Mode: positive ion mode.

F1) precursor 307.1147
{"mz_values": [83.0494, 95.0493, 99.0441, 101.0598, 107.0857, 109.0650, 109.1012, 119.0857, 121.1016, 123.0805, 125.0962, 127.0390, 143.1068, 149.0963, 150.0996, 153.0912, 161.1327, 165.1277, 167.1069, 189.1276, 207.1382, 208.1416, 225.1489, 226.1521, 243.1593, 244.1630, 307.1150], "intensity_values": [57, 87, 141, 344, 58, 48, 54, 46, 43, 86, 118, 48, 176, 389, 74, 156, 71, 57, 69, 77, 999, 205, 448, 92, 263, 53, 630], "label": ["C5H7O+", "C6H7O+", "C5H7O2+", "C5H9O2+", "C8H11+", "C7H9O+ (loss of C7H11NaO5)", "C8H13+ (loss of C6H7NaO6)", "C9H11+ (loss of C5H9NaO6)", "C9H13+ (loss of C5H7NaO6)", "C8H11O+ (loss of C6H9NaO5)", "C8H13O+ (loss of C6H7NaO5)", "C6H7O3+ (loss of C8H13NaO3)", "C8H15O2+ (loss of C6H5NaO4)", "C10H13O+ (loss of C4H7NaO5)", "", "C9H13O2+ (loss of C5H7NaO4)", "C12H17+ (loss of C2H3NaO6)", "C11H17O+ (loss of C3H3NaO5)", "C10H15O2+ (loss of C4H5NaO4)", "C13H17O+ (loss of CH3NaO5)", "", "", "", "", "", "", "C14H20NaO6+ (precursor)"]}
Best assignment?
Ion C14H20NaO6+, likely [M+Na]+ of C14H20O6; structure open. Another ion of the same compound would help confirm this. Confidence 0.80. Elutes at 1.8 min.

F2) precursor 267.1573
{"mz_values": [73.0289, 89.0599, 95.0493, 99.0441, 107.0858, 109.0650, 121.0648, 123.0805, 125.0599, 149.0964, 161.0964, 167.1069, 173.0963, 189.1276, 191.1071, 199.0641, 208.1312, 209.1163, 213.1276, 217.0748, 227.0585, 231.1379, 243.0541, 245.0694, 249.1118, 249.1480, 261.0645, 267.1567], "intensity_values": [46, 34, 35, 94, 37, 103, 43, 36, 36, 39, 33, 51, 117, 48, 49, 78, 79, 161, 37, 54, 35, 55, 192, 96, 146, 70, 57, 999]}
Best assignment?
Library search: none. No confident formula. Losses from the precursor: H2O to 249.1480. Fragments with one fitting formula: 107.0858 C8H11+, 89.0599 C4H9O2+, 73.0289 C3H5O2+. Possible markers: 89.0599 (polyethylene glycol unit). Elutes at 1.9 min.

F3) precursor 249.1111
{"mz_values": [71.0493, 81.0700, 97.0649, 99.0438, 107.0854, 109.0646, 121.0647, 129.0694, 131.0857, 135.0801, 143.1071, 149.0959, 157.0640, 159.0805, 161.0962, 167.1062, 171.0796, 173.0957, 187.0757, 189.0905, 195.1018, 197.1166, 204.0786, 209.0787, 213.1115, 215.1273, 231.1004, 249.1113], "intensity_values": [39, 40, 150, 38, 51, 52, 23, 51, 106, 23, 105, 44, 22, 163, 118, 59, 41, 41, 151, 114, 83, 51, 70, 302, 62, 43, 52, 999], "label": ["C4H7O+ (loss of C10H10O3)", "C6H9+ (loss of C8H8O4)", "C6H9O+ (loss of C8H8O3)", "C5H7O2+ (loss of C9H10O2)", "C8H11+ (loss of C6H6O4)", "C7H9O+ (loss of C7H8O3)", "C8H9O+ (loss of C6H8O3)", "C10H9+ (loss of C4H8O4)", "C10H11+ (loss of C4H6O4)", "C9H11O+ (loss of C5H6O3)", "", "C10H13O+ (loss of C4H4O3)", "C11H9O+ (loss of C3H8O3)", "C11H11O+ (loss of C3H6O3)", "C11H13O+ (loss of C3H4O3)", "C10H15O2+ (loss of C4H2O2)", "C12H11O+ (loss of C2H6O3)", "C12H13O+ (loss of C2H4O3)", "C12H11O2+ (loss of C2H6O2)", "C12H13O2+ (loss of C2H4O2)", "C11H15O3+ (loss of C3H2O)", "", "C12H12O3+•", "", "", "", "C14H15O3+ (loss of H2O)", "C14H17O4+ (precursor)"]}
What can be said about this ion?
Composition C14H17O4+; not identified further. Confidence 0.91. Elutes at 1.9 min.

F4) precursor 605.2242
{"mz_values": [59.0678, 73.0222, 167.0706, 181.0500, 182.0530, 191.0696, 199.0597, 209.0812, 245.1380, 306.1006, 389.8061, 535.6666, 605.2196], "intensity_values": [72, 47, 223, 999, 114, 58, 68, 231, 68, 65, 76, 69, 506], "label": ["", "", "C9H11O3+", "C9H9O4+", "", "C11H11O3+", "C9H11O5+", "C11H13O4+", "", "", "", "", "C28H38NaO13+ (precursor)"]}
What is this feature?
Ion C28H38NaO13+, likely [M+Na]+ of C28H38O13; structure open. This scan alone may not settle the call. Confidence 0.72. Elutes at 1.9 min.
Ranked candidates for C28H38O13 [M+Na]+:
Lyoniresinol 9'-glucoside, COc1cc(C2c3c(cc(OC)c(O)c3OC)CC(CO)C2COC2OC(CO)C(O)C(O)C2O)cc(OC)c1O (0.17)
COc1cc(CC2COC(c3cc(OC)c(O)c(OC)c3)C2COC2OC(CO)C(O)C(O)C2O)cc(OC)c1O (0.07)
Lyoniresinol 9-glucoside, COc1cc(C2c3c(cc(OC)c(O)c3OC)CC(COC3OC(CO)C(O)C(O)C3O)C2CO)cc(OC)c1O (0.03)
none of these (0.73)

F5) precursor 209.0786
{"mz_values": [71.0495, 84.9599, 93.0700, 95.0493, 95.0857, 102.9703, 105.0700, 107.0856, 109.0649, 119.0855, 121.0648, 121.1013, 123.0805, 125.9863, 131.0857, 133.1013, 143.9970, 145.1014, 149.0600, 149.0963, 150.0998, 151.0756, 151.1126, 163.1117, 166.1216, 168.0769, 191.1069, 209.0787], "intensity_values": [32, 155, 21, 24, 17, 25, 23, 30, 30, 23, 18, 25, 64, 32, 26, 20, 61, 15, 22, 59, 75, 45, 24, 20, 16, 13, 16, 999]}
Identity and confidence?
Ion formula probably C9H14NaO4+. Elutes at 1.9 min.

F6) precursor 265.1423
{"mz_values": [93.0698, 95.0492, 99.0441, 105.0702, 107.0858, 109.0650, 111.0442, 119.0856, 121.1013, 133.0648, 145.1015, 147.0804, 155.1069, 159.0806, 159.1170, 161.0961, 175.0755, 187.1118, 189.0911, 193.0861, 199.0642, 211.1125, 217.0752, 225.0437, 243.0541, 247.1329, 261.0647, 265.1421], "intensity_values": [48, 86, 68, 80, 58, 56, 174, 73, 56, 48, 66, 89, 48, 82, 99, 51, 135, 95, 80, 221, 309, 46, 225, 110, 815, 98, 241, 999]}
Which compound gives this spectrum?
Composition C15H21O4+; not identified further. This scan alone may not settle the call. Elutes at 1.9 min.

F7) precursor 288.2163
{"mz_values": [85.0399, 90.9767, 99.0441, 101.0599, 109.1013, 119.0856, 123.0805, 125.0599, 125.0962, 137.0958, 143.1070, 149.0962, 154.1227, 163.0752, 167.0706, 193.0861, 195.1020, 207.1015, 207.1381, 208.1420, 209.1172, 225.1488, 228.1593, 235.0968, 243.0545, 253.1072, 254.1101, 271.1176], "intensity_values": [106, 90, 229, 407, 88, 100, 153, 148, 155, 77, 171, 446, 345, 95, 161, 189, 85, 83, 999, 118, 161, 322, 92, 152, 76, 553, 102, 190], "label": ["", "", "C5H7O2+ (loss of C10H23NO2)", "C5H9O2+ (loss of C10H21NO2)", "C8H13+ (loss of C7H17NO4)", "C9H11+ (loss of C6H19NO4)", "C8H11O+ (loss of C7H19NO3)", "C7H9O2+ (loss of C8H21NO2)", "C8H13O+ (loss of C7H17NO3)", "C9H13O+ (loss of C6H17NO3)", "C8H15O2+ (loss of C7H15NO2)", "C10H13O+ (loss of C5H17NO3)", "C9H16NO+ (loss of C6H14O3)", "", "", "", "", "", "C13H19O2+ (loss of C2H11NO2)", "", "", "C13H21O3+ (loss of C2H9NO)", "C12H22NO3+ (loss of C3H8O)", "", "", "", "", ""]}
What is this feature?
Ion formula probably C15H30NO4+. Confidence 0.81. Elutes at 1.9 min.

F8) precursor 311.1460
{"mz_values": [73.0288, 81.0701, 87.0442, 89.0599, 95.0492, 95.0856, 99.0440, 107.0853, 109.0649, 114.0662, 121.0650, 123.0419, 123.0805, 125.0597, 125.0963, 133.0861, 137.0597, 153.0915, 209.1168, 211.0758, 223.0948, 225.1116, 243.0541, 249.1128, 251.1260, 261.0645, 289.0948, 311.1459], "intensity_values": [80, 51, 59, 147, 64, 31, 80, 55, 29, 57, 30, 70, 59, 54, 87, 29, 31, 28, 29, 225, 68, 54, 198, 106, 187, 62, 57, 999], "label": ["C3H5O2+", "C6H9+", "C4H7O2+", "C4H9O2+", "C6H7O+", "C7H11+", "C5H7O2+", "C8H11+", "C7H9O+", "", "C8H9O+ (loss of C6H15NaO5)", "C5H8NaO2+ (loss of C9H16O4)", "C8H11O+ (loss of C6H13NaO5)", "C7H9O2+ (loss of C7H15NaO4)", "C8H13O+ (loss of C6H11NaO5)", "C6H13O3+ (loss of C8H11NaO3)", "C8H9O2+ (loss of C6H15NaO4)", "C9H13O2+ (loss of C5H11NaO4)", "C12H17O3+ (loss of C2H7NaO3)", "", "C10H16NaO4+ (loss of C4H8O2)", "C12H17O4+ (loss of C2H7NaO2)", "", "", "C12H20NaO4+ (loss of C2H4O2)", "", "", "C14H24NaO6+ (precursor)"]}
Identity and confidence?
Ion C14H24NaO6+, likely [M+Na]+ of C14H24O6; structure open. This scan alone may not settle the call. Confidence 0.85. Elutes at 1.9 min.
Ranked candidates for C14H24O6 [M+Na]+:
3,10-dihydroxy-4,9-dimethyldodec-6-enedioic acid, CC(CC=CCC(C)C(O)CC(=O)O)C(O)CC(=O)O (0.22)
none of these (0.78)

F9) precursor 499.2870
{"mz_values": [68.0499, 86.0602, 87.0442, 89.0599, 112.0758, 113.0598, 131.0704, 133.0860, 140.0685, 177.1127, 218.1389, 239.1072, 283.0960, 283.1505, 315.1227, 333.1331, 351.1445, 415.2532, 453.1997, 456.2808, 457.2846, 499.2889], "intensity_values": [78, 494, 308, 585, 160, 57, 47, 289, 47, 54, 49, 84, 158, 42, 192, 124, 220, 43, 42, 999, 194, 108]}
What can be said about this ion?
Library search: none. No confident formula. Losses from the precursor: HNCO to 456.2808. Fragments with one fitting formula: 89.0599 C4H9O2+, 87.0442 C4H7O2+, 86.0602 C4H8NO+, 68.0499 C4H6N+. Possible markers: 89.0599 (polyethylene glycol unit). Elutes at 1.9 min.

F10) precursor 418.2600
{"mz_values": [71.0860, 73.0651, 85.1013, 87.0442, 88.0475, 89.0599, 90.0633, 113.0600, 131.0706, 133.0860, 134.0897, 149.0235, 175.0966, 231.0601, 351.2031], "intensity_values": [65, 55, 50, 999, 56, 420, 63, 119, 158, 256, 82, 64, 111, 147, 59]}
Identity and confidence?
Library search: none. Tentative formulas, best first: C24H36NO5+ (79% of fragment height). Fragments with one fitting formula: 89.0599 C4H9O2+, 87.0442 C4H7O2+, 85.1013 C6H13+, 71.0860 C5H11+. Possible markers: 89.0599 (polyethylene glycol unit). Elutes at 1.9 min.

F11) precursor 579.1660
{"mz_values": [55.9894, 87.0444, 89.0598, 106.1438, 133.0866, 205.0471, 237.0749, 281.1367, 283.1510, 321.1330, 323.1478, 330.8352, 579.1689], "intensity_values": [57, 87, 234, 53, 60, 100, 84, 143, 103, 78, 84, 73, 999], "label": ["", "C4H7O2+", "C4H9O2+", "", "C6H13O3+", "C9H10NaO4+", "", "", "C13H24NaO5+", "", "", "", "C25H32NaO14+ (precursor)"]}
Which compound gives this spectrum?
Ion C25H32NaO14+, likely [M+Na]+ of C25H32O14; structure open. This scan alone may not settle the call. Confidence 0.89. Elutes at 1.9 min.

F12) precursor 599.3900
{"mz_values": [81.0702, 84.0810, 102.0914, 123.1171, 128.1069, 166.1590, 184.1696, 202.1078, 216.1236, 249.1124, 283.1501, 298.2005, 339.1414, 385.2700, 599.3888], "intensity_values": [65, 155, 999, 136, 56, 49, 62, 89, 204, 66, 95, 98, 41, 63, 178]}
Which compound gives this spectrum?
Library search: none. Tentative formulas, best first: C31H55N2O9+ (95% of fragment height). Fragments with one fitting formula: 123.1171 C9H15+, 84.0810 C5H10N+, 81.0702 C6H9+. Possible markers: 84.0810 (lysine or pipecolate immonium). Elutes at 1.9 min.

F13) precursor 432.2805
{"mz_values": [87.0442, 89.0598, 90.0631, 133.0860, 177.1123, 415.2539], "intensity_values": [49, 999, 41, 619, 161, 132], "label": ["C4H7O2+", "C4H9O2+ (piece *CCOCCO)", "", "C6H13O3+ (piece *CCOCCOCCO)", "C8H17O4+ (piece *CCOCCOCCOCCO)", "C18H39O10+ (loss of NH3)"]}
Which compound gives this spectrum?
[M+NH4]+ of C18H38O10, probably Nonaethylene glycol, OCCOCCOCCOCCOCCOCCOCCOCCOCCO. Class: Organooxygen compounds. Confidence 0.88. Elutes at 1.9 min.
Ranked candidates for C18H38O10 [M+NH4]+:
Nonaethylene glycol, OCCOCCOCCOCCOCCOCCOCCOCCOCCO (0.88)
none of these (0.12)

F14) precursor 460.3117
{"mz_values": [87.0442, 89.0599, 103.0393, 133.0860, 134.0897, 177.1123, 221.1387, 415.2543, 416.2579, 460.3115], "intensity_values": [58, 999, 74, 792, 41, 220, 40, 250, 72, 84], "label": ["C4H7O2+", "C4H9O2+", "C4H7O3+", "C6H13O3+", "", "C8H17O4+", "C10H21O5+", "C18H39O10+ (loss of C2H7N)", "", "C20H46NO10+ (precursor)"]}
Best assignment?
Tentatively PEG-10EO, CCOCCOCCOCCOCCOCCOCCOCCOCCOCCO (C20H42O10, [M+NH4]+). Class: Organooxygen compounds. Confidence 0.55. Elutes at 1.9 min.
Ranked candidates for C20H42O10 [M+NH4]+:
PEG-10EO, CCOCCOCCOCCOCCOCCOCCOCCOCCOCCO (0.55)
none of these (0.45)

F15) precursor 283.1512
{"mz_values": [73.0651, 89.0598, 99.0441, 117.0910, 133.0860, 247.1325, 265.1411, 266.1446, 267.1796, 283.1513], "intensity_values": [18, 25, 22, 22, 17, 15, 298, 52, 14, 999], "label": ["C4H9O+", "C4H9O2+ (loss of C9H15NaO3)", "C5H7O2+ (loss of C8H17NaO3)", "C6H13O2+ (loss of C7H11NaO3)", "C6H13O3+ (loss of C7H11NaO2)", "", "C13H22NaO4+ (loss of H2O)", "", "", "C13H24NaO5+ (precursor)"]}
Which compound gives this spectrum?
Ion C13H24NaO5+, likely [M+Na]+ of C13H24O5; structure open. Confidence 0.78. Elutes at 1.9 min.

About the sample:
Species: Homo sapiens
Acquired on: Q Exactive
Material: oral cavity swab
Extract: ethanol-water (9:1)
Time: day 2
Method: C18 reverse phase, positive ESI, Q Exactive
